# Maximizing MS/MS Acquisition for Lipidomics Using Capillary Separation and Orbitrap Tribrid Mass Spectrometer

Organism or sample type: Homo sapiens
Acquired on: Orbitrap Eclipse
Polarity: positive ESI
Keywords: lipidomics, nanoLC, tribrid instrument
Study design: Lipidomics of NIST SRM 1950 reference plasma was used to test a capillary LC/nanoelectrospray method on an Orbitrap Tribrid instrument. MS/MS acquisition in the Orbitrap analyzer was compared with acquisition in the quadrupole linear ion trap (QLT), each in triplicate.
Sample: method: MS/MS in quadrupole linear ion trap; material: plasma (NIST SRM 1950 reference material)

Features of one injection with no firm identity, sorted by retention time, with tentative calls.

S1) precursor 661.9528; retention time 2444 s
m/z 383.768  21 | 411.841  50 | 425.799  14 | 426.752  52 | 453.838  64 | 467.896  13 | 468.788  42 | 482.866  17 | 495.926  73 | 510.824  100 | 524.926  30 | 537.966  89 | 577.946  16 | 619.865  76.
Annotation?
Likely inorganic or metal-containing ion.

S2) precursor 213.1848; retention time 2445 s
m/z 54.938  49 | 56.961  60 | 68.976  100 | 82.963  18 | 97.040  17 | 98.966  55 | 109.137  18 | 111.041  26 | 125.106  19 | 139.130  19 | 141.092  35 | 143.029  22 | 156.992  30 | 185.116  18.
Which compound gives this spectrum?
Tentative composition C13H25O2+. Much of the strong signal is not assigned to this ion.

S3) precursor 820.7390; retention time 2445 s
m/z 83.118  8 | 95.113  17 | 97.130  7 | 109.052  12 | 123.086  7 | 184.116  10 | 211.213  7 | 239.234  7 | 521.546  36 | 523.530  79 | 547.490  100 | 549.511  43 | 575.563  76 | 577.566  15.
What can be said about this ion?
Tentative composition C51H98NO6+.
Annotated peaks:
  547.490 C32H67O6+

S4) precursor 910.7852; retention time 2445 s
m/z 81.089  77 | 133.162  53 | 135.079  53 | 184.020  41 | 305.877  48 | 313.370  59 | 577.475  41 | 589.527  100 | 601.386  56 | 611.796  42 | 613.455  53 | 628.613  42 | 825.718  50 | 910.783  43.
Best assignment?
Tentative composition C58H104NO6+. Much of the strong signal is not assigned to this ion.

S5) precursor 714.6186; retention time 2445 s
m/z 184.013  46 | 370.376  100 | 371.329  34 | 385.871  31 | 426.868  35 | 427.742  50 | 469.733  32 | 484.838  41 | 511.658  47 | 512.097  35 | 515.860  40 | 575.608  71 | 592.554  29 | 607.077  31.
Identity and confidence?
Composition C49H80NO2+; not identified further. This scan alone may not settle the call. Much of the strong signal is not assigned to this ion.

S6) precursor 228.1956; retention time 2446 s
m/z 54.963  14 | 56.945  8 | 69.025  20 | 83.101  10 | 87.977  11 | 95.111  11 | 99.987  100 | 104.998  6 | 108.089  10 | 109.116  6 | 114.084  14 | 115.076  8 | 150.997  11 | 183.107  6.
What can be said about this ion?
Tentative composition C13H26NO2+. Much of the strong signal is not assigned to this ion.

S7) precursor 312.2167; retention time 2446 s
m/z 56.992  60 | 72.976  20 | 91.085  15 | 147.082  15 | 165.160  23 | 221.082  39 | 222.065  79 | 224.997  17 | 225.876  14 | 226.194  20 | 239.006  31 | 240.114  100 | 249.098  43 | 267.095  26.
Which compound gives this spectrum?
Tentative composition C17H30NO4+. Much of the strong signal is not assigned to this ion.

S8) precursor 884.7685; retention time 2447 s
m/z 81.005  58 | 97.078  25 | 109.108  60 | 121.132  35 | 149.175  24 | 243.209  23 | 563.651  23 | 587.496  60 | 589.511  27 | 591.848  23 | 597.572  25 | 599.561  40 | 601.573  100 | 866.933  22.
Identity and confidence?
Tentative composition C56H102NO6+.

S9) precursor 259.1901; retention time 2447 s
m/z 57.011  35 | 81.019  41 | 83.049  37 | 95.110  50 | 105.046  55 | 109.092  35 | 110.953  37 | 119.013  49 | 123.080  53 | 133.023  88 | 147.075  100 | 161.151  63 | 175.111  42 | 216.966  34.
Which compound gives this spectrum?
Formula: undetermined. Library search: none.

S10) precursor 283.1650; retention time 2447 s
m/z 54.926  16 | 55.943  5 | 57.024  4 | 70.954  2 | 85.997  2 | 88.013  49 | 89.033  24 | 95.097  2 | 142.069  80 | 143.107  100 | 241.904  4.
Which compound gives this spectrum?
Tentative composition C14H23N2O4+. This scan alone may not settle the call. Much of the strong signal is not assigned to this ion.

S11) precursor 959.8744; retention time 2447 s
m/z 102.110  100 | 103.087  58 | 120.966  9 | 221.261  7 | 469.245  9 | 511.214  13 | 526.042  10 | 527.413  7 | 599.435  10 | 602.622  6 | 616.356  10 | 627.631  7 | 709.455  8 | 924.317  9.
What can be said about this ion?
Tentative composition C60H115N2O6+. This ion alone may not settle the call. Much of the strong signal is not assigned to this ion.

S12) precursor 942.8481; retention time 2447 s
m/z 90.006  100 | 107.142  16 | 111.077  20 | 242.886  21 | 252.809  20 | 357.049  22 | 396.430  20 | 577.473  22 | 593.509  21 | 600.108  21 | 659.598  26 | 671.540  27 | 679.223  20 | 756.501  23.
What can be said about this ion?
Tentative composition C60H112NO6+. Much of the strong signal is not assigned to this ion.

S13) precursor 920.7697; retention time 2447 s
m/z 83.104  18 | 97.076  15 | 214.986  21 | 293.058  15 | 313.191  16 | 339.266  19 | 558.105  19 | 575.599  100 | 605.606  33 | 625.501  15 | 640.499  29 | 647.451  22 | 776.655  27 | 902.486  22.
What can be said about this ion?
Tentative composition C59H102NO6+.

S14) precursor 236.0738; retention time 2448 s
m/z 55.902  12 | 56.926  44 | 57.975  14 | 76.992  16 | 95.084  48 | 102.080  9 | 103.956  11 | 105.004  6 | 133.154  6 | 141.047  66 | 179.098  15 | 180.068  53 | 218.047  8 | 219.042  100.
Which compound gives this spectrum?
Tentative composition C12H14NO2S+. This scan alone may not settle the call. Much of the strong signal is not assigned to this ion.

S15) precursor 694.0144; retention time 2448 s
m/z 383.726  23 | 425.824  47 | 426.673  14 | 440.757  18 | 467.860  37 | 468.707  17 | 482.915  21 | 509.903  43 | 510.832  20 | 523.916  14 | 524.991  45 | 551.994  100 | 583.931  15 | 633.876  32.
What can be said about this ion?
Likely inorganic or metal-containing ion.

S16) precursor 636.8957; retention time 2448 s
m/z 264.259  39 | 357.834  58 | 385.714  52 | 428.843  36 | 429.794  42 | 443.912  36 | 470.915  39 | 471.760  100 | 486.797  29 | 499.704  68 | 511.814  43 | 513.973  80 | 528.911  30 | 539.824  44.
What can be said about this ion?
Likely inorganic or metal-containing ion.

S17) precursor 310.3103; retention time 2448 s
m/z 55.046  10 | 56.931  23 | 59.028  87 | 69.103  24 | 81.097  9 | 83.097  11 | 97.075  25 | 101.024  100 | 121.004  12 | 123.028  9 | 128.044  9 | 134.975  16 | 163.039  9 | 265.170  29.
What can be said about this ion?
Tentative composition C20H40NO+. Much of the strong signal is not assigned to this ion.

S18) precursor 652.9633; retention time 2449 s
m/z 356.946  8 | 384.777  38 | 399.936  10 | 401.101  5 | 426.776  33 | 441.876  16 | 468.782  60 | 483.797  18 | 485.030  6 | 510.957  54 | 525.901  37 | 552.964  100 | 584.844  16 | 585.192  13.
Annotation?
Likely inorganic or metal-containing ion.

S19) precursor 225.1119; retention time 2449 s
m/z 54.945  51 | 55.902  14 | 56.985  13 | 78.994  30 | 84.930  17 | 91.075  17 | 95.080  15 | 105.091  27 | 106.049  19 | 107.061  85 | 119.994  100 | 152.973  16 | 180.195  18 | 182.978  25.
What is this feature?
Composition C12H17O4+; not identified further. This scan alone may not settle the call. Much of the strong signal is not assigned to this ion.

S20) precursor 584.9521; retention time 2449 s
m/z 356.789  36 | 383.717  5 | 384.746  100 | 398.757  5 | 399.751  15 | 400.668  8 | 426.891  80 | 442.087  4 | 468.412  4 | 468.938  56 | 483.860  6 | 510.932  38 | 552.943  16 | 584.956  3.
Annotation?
Likely inorganic or metal-containing ion.

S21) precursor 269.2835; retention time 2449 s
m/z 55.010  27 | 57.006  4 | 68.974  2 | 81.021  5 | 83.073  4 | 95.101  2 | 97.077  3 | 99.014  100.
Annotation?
Tentative composition C18H37O+. This scan alone may not settle the call. Much of the strong signal is not assigned to this ion.

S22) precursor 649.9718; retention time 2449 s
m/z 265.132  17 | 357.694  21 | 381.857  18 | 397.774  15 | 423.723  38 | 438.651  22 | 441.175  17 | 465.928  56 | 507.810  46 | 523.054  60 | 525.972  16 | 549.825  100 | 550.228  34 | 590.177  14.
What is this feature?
Likely inorganic or metal-containing ion.

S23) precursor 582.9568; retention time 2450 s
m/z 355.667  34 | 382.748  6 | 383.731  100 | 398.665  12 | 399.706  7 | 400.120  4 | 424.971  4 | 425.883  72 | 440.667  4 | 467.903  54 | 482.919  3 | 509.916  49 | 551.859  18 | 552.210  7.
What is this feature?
Likely inorganic or metal-containing ion.

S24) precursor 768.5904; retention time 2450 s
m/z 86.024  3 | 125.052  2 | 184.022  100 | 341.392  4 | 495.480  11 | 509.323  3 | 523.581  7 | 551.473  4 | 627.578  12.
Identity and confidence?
Tentative composition C44H83NO7P+. Much of the strong signal is not assigned to this ion.

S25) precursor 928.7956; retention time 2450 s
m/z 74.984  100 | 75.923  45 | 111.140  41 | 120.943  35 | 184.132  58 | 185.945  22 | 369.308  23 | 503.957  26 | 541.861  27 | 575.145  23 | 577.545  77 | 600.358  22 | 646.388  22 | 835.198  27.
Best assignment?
Tentative composition C58H106NO7+. This ion alone may not settle the call. Much of the strong signal is not assigned to this ion.

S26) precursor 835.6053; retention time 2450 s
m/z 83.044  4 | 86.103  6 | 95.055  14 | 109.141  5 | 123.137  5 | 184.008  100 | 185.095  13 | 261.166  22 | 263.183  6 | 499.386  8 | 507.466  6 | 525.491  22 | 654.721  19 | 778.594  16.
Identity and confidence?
Tentative composition C48H85NO8P+. The selected precursor is its M+1 isotope peak.

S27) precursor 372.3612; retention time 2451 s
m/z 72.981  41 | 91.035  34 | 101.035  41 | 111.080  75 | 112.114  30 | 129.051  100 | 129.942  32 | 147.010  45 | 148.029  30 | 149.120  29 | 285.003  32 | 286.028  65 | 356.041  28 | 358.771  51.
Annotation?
Formula: undetermined. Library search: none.

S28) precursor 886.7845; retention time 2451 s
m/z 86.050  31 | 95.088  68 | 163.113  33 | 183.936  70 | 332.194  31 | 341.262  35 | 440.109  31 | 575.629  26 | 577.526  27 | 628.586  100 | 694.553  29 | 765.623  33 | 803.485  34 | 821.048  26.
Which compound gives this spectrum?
Tentative composition C56H104NO6+. Much of the strong signal is not assigned to this ion.

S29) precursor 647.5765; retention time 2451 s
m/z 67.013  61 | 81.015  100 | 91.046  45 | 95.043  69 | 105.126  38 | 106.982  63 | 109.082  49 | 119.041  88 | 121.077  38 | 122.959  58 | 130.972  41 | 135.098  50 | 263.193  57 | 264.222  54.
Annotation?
Formula: undetermined. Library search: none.
